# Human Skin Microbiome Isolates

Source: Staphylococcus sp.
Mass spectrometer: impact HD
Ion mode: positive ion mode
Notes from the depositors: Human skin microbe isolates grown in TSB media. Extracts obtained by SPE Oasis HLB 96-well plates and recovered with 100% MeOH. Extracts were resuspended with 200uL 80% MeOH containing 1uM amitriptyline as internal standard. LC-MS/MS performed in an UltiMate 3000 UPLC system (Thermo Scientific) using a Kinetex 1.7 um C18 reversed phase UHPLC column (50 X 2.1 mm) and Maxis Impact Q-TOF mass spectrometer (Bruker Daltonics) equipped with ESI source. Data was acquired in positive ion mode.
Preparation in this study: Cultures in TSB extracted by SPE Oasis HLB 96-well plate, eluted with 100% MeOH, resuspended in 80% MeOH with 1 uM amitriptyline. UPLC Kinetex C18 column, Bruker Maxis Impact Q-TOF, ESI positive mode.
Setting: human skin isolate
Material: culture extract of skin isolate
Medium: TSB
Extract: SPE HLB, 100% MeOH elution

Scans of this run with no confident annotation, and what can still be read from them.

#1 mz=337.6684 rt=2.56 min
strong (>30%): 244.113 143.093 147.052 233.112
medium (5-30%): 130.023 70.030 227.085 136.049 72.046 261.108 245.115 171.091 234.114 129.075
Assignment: Unassigned.

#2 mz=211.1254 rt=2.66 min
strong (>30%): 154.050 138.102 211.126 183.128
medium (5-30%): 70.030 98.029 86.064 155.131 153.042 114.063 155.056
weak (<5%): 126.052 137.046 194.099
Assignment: No annotation.

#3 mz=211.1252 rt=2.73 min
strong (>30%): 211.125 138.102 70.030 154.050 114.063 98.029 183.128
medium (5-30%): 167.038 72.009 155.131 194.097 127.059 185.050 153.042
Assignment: Neutral losses: NH3 to 194.097.

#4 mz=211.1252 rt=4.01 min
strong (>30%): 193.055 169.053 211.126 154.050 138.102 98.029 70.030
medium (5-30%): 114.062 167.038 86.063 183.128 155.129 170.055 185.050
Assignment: No annotation.

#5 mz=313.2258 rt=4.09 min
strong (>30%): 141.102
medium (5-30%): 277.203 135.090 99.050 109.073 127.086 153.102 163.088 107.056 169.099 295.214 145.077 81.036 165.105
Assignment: Neutral losses: H2O to 295.214. Small ions: 153.102 C8H13N2O+, 141.102 C7H13N2O+.

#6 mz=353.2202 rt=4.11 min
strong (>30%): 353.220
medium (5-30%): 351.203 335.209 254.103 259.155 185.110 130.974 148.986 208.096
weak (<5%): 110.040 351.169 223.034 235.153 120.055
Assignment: Neutral losses: H2O to 335.209.

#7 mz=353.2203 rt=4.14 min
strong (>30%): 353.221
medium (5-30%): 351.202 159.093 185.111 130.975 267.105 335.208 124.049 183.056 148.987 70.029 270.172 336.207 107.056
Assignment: Neutral losses: H2O to 335.208. Small ions: 70.029 C3H4NO+.

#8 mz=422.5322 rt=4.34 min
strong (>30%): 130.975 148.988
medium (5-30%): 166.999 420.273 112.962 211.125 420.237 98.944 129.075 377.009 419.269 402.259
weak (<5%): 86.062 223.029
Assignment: Reads as inorganic or metal-containing ion.
